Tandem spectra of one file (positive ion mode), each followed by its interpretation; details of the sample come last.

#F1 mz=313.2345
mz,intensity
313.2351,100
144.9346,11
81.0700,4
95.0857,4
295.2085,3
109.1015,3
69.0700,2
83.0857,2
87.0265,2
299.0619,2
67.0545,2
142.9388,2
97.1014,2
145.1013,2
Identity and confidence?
Ion C16H34NaO4+, likely [M+Na]+ of C16H34O4; structure open. Class: Organooxygen compounds. This ion alone may not settle the call. Retention 19.5 min.
Annotated peaks: m/z 67.0545 C5H7+ | m/z 69.0700 C5H9+ | m/z 81.0700 C6H9+ | m/z 83.0857 C6H11+ | m/z 95.0857 C7H11+ | m/z 97.1014 C7H13+ | m/z 109.1015 C8H13+ | m/z 313.2351 precursor

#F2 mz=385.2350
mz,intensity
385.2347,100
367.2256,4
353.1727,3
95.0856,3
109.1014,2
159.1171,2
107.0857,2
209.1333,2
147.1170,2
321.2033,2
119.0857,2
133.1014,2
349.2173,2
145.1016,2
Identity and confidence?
Tentative composition C22H34NaO4+. Retention 18.2 min.
Annotated peaks: m/z 95.0856 C7H11+ | m/z 107.0857 C8H11+ | m/z 109.1014 C8H13+ | m/z 119.0857 C9H11+ | m/z 133.1014 C10H13+ | m/z 145.1016 C11H13+ | m/z 147.1170 C11H15+ | m/z 159.1171 C12H15+ | m/z 209.1333 C16H17+ | m/z 321.2033 C17H30NaO4+ (C5H4 lost) | m/z 367.2256 C22H32NaO3+ (H2O lost) | m/z 385.2347 precursor

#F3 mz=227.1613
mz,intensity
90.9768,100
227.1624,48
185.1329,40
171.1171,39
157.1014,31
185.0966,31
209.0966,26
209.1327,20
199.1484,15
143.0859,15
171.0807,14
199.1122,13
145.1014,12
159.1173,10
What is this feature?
Formula: undetermined. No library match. Retention 18.1 min.

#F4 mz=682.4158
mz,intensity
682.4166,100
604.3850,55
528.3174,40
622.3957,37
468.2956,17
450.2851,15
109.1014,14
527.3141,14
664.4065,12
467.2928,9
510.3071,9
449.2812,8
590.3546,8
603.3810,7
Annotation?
The ion is C42H58NaO6+. What was isolated is the M+1 isotope of that ion. Retention 20.5 min.

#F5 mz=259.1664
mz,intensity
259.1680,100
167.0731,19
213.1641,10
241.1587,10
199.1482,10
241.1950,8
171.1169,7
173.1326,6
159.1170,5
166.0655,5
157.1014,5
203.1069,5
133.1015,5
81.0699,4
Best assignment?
Ion C15H24NaO2+, likely [M+Na]+ of C15H24O2; structure open. This ion alone may not settle the call. Retention 18.7 min.
Annotated peaks: m/z 81.0699 C6H9+ | m/z 133.1015 C10H13+ | m/z 157.1014 C12H13+ | m/z 159.1170 C12H15+ | m/z 171.1169 C13H15+ (C2H9NaO2 lost) | m/z 173.1326 C13H17+ (C2H7NaO2 lost) | m/z 199.1482 C15H19+ (H5NaO2 lost) | m/z 259.1680 precursor

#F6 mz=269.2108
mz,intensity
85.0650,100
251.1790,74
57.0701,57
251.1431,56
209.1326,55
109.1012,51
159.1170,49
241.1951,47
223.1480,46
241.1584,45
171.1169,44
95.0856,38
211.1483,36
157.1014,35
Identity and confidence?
Tentative composition C16H29O3+. Retention 18.3 min.

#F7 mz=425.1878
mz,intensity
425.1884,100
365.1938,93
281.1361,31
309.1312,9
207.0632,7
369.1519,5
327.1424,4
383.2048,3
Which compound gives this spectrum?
Candidate ion formulas, none certain: C15H29N4O10+ (79% of fragment height). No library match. Retention 20.2 min.

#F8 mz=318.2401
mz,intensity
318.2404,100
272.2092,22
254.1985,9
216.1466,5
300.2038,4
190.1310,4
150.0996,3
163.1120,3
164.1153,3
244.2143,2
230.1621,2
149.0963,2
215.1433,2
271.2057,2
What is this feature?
The ion is C18H33NNaO2+. This ion alone may not settle the call. Retention 19.2 min.

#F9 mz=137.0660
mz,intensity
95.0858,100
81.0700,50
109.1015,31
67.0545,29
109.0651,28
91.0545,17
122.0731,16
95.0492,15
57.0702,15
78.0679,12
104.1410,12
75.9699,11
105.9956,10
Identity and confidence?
Formula: undetermined. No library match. Retention 18.5 min.

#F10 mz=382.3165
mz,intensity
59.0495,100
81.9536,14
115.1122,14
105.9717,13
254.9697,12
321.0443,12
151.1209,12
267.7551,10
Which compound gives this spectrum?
Ion C19H44NO6+, likely [M+NH4]+ of C19H40O6; structure open. Class: Organooxygen compounds. A better scan would help confirm this. Retention 18.7 min.
Annotated peaks: m/z 59.0495 C3H7O+ | m/z 115.1122 C7H15O+
Chance of each structure for C19H40O6 [M+NH4]+: 5,8,11,14-tetramethyl-4,7,10,13,16-pentaoxaicosan-2-ol, CCCCOCC(C)OCC(C)OCC(C)OCC(C)OCC(C)O, p=0.19 | CCCCOC(C)COC(C)COC(C)COC(C)COC(C)CO, p=0.09 | CC(C)COC(C)COC(C)COC(C)COC(C)COC(C)CO, p=0.05 | something else, p=0.67

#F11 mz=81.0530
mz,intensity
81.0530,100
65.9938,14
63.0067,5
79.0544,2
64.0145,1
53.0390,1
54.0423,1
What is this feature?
Formula: undetermined. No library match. Retention 21.7 min.

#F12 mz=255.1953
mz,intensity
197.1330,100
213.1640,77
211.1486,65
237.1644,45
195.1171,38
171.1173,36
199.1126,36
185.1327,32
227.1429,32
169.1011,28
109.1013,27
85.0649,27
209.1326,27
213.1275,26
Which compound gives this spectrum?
Tentative composition C15H27O3+. Retention 18.4 min.

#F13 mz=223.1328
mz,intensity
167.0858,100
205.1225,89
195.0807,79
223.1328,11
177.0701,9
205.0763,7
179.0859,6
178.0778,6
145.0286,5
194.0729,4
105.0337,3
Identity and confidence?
Ion C13H19O3+, likely [M+H]+ of C13H18O3; structure open. Retention 18.3 min.

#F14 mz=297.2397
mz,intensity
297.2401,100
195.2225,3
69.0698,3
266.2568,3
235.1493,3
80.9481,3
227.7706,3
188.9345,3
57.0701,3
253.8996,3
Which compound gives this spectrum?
Tentative composition C16H34NaO3+. This ion alone may not settle the call. Retention 21.0 min.

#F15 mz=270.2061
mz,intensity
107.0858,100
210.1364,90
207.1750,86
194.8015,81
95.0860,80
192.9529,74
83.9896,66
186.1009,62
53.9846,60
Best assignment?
Tentative composition C15H28NO3+. Retention 18.2 min.

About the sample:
Acquired on: Q Exactive HF
Study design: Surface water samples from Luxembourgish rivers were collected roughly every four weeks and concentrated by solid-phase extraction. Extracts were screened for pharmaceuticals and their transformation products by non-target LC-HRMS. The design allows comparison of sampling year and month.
This injection: extract: solid-phase extraction (HLB disk), acetonitrile/water 10:90; setting: river, Luxembourg monitoring; method: LC-HRMS Q Exactive HF, positive mode; material: river surface water
Study: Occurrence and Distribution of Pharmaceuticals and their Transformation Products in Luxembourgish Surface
